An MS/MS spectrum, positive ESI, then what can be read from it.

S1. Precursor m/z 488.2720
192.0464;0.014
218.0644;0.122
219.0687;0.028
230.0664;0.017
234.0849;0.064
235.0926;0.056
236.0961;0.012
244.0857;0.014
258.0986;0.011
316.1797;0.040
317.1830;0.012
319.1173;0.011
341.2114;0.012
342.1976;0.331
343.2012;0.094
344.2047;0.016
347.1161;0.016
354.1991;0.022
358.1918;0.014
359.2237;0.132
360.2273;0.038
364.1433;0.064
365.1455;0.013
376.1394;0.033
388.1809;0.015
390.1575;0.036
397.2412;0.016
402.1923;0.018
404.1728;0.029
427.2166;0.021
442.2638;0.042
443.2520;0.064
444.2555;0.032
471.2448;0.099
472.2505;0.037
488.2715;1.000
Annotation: Losses from the precursor: NH3 to 471.2448, CH2O2 to 442.2638. No confident formula. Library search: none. Observed at 4.0 min.

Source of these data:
Organism: Hericium coralloid
MS platform: impact HD
Material: mushroom fruiting body tissue
Extract: methanol
Setting: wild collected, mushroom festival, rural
Dataset: Mount Pisgah Mushrooms 2019 Samples
